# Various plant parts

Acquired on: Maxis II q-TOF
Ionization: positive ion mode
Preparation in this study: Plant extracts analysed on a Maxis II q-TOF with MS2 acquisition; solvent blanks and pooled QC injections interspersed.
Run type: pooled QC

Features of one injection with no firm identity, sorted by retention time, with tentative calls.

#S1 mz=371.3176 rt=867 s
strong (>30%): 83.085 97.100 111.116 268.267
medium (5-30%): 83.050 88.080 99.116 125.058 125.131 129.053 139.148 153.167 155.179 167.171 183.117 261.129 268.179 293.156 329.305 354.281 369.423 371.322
C22H43O4+; most likely C22H42O4 as [M+H]+. No structure assigned. This scan alone may not settle the call. Confidence 0.92.
Fragment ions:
  329.305 C20H41O3+ (C2H2O lost)
  155.179 C11H23+
  139.148 C10H19+
  129.053 C6H9O3+
  125.131 C9H17+
  125.058 C7H9O2+
  111.116 C8H15+
  99.116 C7H15+
  97.100 C7H13+
  83.085 C6H11+
  83.050 C5H7O+

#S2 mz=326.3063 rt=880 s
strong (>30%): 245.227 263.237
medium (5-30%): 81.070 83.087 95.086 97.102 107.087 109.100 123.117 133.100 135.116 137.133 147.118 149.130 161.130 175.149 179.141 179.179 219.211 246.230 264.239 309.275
C20H40NO2+; most likely C20H36O2 as [M+NH4]+. No structure assigned. Likely class: Fatty Acyls. Confidence 0.77.
Fragment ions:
  309.275 C20H37O2+ (NH3 lost)
  263.237 C18H31O+ (C2H9NO lost)
  245.227 C18H29+ (C2H11NO2 lost)
  179.179 C13H23+
  179.141 C12H19O+
  175.149 C13H19+
  147.118 C11H15+
  137.133 C10H17+
  135.116 C10H15+
  133.100 C10H13+
  123.117 C9H15+
  109.100 C8H13+
  107.087 C8H11+
  97.102 C7H13+
  95.086 C7H11+
  83.087 C6H11+
  81.070 C6H9+

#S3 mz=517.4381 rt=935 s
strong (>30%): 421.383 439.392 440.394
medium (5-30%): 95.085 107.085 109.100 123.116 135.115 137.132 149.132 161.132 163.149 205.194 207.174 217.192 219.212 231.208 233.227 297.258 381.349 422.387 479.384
Mass differences fit C6H6 to 439.392. Fragments with one fitting formula: 163.149 C12H19+. Tentative formulas, best first: C32H57N2O3+ (95% of fragment height); C35H58NaO+ (95% of fragment height). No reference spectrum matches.

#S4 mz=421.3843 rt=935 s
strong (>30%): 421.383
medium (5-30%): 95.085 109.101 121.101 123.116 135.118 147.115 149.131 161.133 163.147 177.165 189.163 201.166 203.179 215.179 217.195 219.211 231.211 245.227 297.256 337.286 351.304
Tentative composition C31H49+. Confidence 0.82.
Fragment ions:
  421.383 C31H49+ (precursor)
  351.304 C26H39+ (C5H10 lost)
  337.286 C25H37+ (C6H12 lost)
  297.256 C22H33+
  245.227 C18H29+
  231.211 C17H27+
  219.211 C16H27+
  217.195 C16H25+
  215.179 C16H23+
  203.179 C15H23+
  189.163 C14H21+
  177.165 C13H21+
  163.147 C12H19+
  161.133 C12H17+
  149.131 C11H17+
  147.115 C11H15+
  135.118 C10H15+
  123.116 C9H15+
  121.101 C9H13+
  109.101 C8H13+
  95.085 C7H11+

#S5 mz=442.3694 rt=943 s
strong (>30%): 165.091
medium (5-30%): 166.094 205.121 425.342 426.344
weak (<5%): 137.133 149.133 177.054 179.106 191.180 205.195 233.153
[M+NH4]+ of C29H44O2; a weak lead is alpha-Tocotrienol, CC(C)=CCCC(C)=CCCC(C)=CCCC1(C)CCc2c(C)c(O)c(C)c(C)c2O1 or something close to it. Likely class: Prenol lipids. Confidence 0.52.
Structure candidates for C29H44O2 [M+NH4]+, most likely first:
  alpha-Tocotrienol, CC(C)=CCCC(C)=CCCC(C)=CCCC1(C)CCc2c(C)c(O)c(C)c(C)c2O1 (37%)
  COc1cc2c(c(C)c1C)OC(C)(CCC=C(C)CCC=C(C)CCC=C(C)C)CC2 (3%)
  other (60%)
Fragment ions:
  425.342 C29H45O2+ (NH3 lost)
  205.195 C15H25+
  205.121 C13H17O2+
  191.180 C14H23+
  165.091 C10H13O2+
  149.133 C11H17+
  137.133 C10H17+

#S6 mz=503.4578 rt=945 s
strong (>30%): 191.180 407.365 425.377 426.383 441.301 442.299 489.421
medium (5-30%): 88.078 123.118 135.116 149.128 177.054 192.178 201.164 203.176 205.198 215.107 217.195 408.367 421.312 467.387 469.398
Tentative composition C32H59N2O2+. Confidence 0.53.
Fragment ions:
  425.377 C30H49O+ (C2H10N2O lost)
  217.195 C16H25+
  215.107 C14H15O2+
  203.176 C10H23N2O2+
  201.164 C15H21+
  191.180 C14H23+
  149.128 C6H17N2O2+
  135.116 C10H15+
  123.118 C9H15+

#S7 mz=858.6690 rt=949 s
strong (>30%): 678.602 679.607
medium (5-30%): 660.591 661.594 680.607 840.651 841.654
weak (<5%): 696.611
Probably HexCer 42:2;O5, C48H91NO11, as [M+H]+. Confidence 0.88.
Fragment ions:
  840.651 C48H90NO10+ (H2O lost)
  696.611 C42H82NO6+
  678.602 C42H80NO5+
  660.591 C42H78NO4+

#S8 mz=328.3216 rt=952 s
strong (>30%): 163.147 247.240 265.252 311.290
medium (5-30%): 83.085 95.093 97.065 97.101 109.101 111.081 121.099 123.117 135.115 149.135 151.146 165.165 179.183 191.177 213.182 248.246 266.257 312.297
Tentatively the lipid FA 18:1 ethyl ester (C20H38O2, [M+NH4]+). Confidence 0.51.
Fragment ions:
  311.290 C20H39O2+ (NH3 lost)
  265.252 C18H33O+ (C2H9NO lost)
  247.240 C18H31+ (C2H11NO2 lost)
  213.182 C13H25O2+
  165.165 C12H21+
  163.147 C12H19+
  151.146 C11H19+
  135.115 C10H15+
  123.117 C9H15+
  121.099 C9H13+
  111.081 C7H11O+
  109.101 C8H13+
  97.101 C7H13+
  97.065 C6H9O+
  83.085 C6H11+

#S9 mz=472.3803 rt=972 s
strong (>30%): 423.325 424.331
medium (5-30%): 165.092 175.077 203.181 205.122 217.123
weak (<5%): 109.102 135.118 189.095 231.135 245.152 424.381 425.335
[M+NH4]+ of C30H46O3; a weak lead is COCc1c(O)c(C)c(C)c2c1CCC(C)(CCC=C(C)CCC=C(C)CCC=C(C)C)O2 or something close to it. Confidence 0.51.
Structure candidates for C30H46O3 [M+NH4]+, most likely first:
  COCc1c(O)c(C)c(C)c2c1CCC(C)(CCC=C(C)CCC=C(C)CCC=C(C)C)O2 (12%)
  other (88%)
Fragment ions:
  423.325 C29H43O2+ (CH7NO lost)
  245.152 C16H21O2+
  231.135 C15H19O2+
  217.123 C14H17O2+
  205.122 C13H17O2+
  203.181 C15H23+
  175.077 C11H11O2+
  165.092 C10H13O2+

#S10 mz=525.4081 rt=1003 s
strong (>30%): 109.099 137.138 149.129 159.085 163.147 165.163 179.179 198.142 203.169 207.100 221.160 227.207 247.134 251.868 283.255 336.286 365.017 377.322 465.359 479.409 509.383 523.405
Tentative composition C33H53N2O3+. This ion alone may not settle the call. Confidence 0.88.
Fragment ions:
  377.322 C28H41+
  336.286 C21H38NO2+
  247.134 C15H19O3+
  207.100 C12H15O3+
  179.179 C13H23+
  165.163 C12H21+
  163.147 C12H19+
  149.129 C6H17N2O2+

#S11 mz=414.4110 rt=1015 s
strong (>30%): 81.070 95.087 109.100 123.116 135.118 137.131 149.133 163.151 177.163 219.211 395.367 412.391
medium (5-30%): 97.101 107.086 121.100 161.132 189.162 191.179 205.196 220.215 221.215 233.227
The ion is C29H52N+. Confidence 0.99.
Fragment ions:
  233.227 C17H29+
  219.211 C16H27+
  205.196 C15H25+
  191.179 C14H23+
  189.162 C14H21+
  177.163 C13H21+
  161.132 C12H17+
  149.133 C11H17+
  137.131 C10H17+
  135.118 C10H15+
  123.116 C9H15+
  121.100 C9H13+
  109.100 C8H13+
  107.086 C8H11+
  97.101 C7H13+
  95.087 C7H11+
  81.070 C6H9+

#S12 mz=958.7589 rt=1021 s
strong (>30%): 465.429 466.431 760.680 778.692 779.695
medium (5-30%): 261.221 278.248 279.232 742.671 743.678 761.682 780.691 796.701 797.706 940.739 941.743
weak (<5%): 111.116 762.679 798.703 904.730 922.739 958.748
Mass differences fit H2O to 940.739, C6H10O5 to 796.701, C6H12O6 to 778.692. No confident formula. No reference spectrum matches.

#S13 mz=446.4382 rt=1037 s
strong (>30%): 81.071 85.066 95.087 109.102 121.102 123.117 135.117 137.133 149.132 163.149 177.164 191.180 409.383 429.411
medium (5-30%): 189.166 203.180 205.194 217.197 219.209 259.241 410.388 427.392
C30H56NO+; most likely C30H52O as [M+NH4]+. No structure assigned. This scan alone may not settle the call. Confidence 0.79.
Fragment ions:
  429.411 C30H53O+ (NH3 lost)
  259.241 C19H31+
  219.209 C16H27+
  217.197 C16H25+
  205.194 C15H25+
  203.180 C15H23+
  191.180 C14H23+
  177.164 C13H21+
  163.149 C12H19+
  149.132 C11H17+
  137.133 C10H17+
  135.117 C10H15+
  123.117 C9H15+
  121.102 C9H13+
  109.102 C8H13+
  95.087 C7H11+
  85.066 C5H9O+
  81.071 C6H9+

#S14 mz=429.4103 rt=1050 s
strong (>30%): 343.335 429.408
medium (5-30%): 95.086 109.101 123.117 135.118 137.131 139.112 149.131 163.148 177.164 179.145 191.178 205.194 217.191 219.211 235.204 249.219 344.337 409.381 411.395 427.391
Tentative composition C30H53O+. This ion alone may not settle the call. Confidence 0.69.
Fragment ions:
  429.408 C30H53O+ (precursor)
  411.395 C30H51+ (H2O lost)
  343.335 C25H43+ (C5H10O lost)
  249.219 C17H29O+
  235.204 C16H27O+
  219.211 C16H27+
  205.194 C15H25+
  191.178 C14H23+
  177.164 C13H21+
  163.148 C12H19+
  149.131 C11H17+
  139.112 C9H15O+
  137.131 C10H17+
  135.118 C10H15+
  123.117 C9H15+
  109.101 C8H13+
  95.086 C7H11+

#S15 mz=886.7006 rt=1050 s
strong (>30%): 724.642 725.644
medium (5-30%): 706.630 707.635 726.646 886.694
Mass differences fit C6H10O5 to 724.642, C6H12O6 to 706.630. No confident formula. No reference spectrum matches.

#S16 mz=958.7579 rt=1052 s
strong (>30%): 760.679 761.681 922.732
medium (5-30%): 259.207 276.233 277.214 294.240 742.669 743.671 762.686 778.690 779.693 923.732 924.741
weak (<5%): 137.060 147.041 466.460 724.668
Mass differences fit 2 H2O to 922.732, C6H12O6 to 778.690. No confident formula. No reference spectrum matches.

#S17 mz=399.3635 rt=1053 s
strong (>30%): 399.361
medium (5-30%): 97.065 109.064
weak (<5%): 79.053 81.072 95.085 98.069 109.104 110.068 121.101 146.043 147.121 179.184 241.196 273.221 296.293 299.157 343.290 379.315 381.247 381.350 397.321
C28H47O+; most likely C28H46O as [M+H]+. No structure assigned. This scan alone may not settle the call. Confidence 0.72.
Structure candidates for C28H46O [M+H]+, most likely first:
  CCC(C)CCCC(C)C1CCC2C3CCC4=CC(=O)CCC4(C)C3CCC12C (21%)
  campest-4-en-3-one, CC(C)C(C)CCC(C)C1CCC2C3CCC4=CC(=O)CCC4(C)C3CCC12C (7%)
  CC(C)CCCC(C)C1CCC2C3C(C)CC4=CC(=O)CCC4(C)C3CCC12C (4%)
  other (68%)
Fragment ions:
  399.361 C28H47O+ (precursor)
  381.350 C28H45+ (H2O lost)
  273.221 C19H29O+
  241.196 C18H25+
  121.101 C9H13+
  109.064 C7H9O+
  97.065 C6H9O+
  95.085 C7H11+
  79.053 C6H7+

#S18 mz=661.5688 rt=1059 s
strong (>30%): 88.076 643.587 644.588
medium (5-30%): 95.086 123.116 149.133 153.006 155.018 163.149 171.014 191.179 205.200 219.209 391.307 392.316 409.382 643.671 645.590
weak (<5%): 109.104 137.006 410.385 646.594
Tentative composition C37H77N2O7+. This ion alone may not settle the call. Much of the strong signal is not assigned to this ion.

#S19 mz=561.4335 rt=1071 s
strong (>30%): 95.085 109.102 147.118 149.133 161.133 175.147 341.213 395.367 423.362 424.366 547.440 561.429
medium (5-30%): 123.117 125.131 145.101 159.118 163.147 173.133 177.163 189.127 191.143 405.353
Fragments with one fitting formula: 125.131 C9H17+, 109.102 C8H13+. Tentative formulas, best first: C38H57O3+ (89% of fragment height). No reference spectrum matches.

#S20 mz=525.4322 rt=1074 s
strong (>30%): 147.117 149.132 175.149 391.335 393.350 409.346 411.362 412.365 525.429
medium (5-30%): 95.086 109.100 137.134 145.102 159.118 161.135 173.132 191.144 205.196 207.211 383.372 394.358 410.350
Tentative composition C35H57O3+. Confidence 0.56.
Fragment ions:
  525.429 C35H57O3+ (precursor)
  411.362 C29H47O+
  409.346 C29H45O+
  393.350 C29H45+
  391.335 C29H43+
  207.211 C15H27+
  205.196 C15H25+
  191.144 C13H19O+
  175.149 C13H19+
  173.132 C13H17+
  159.118 C12H15+
  149.132 C11H17+
  147.117 C11H15+
  145.102 C11H13+
  109.100 C8H13+
  95.086 C7H11+

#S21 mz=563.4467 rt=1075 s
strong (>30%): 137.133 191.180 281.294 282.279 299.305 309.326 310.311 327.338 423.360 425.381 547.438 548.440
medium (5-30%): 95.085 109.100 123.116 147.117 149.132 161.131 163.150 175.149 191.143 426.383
No confident formula. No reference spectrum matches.

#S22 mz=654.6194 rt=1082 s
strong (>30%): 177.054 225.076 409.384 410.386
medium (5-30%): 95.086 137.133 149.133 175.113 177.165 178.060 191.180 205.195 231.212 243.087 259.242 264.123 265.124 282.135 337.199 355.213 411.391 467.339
Fragments with one fitting formula: 149.133 C11H17+, 137.133 C10H17+, 95.086 C7H11+. No confident formula. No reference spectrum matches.
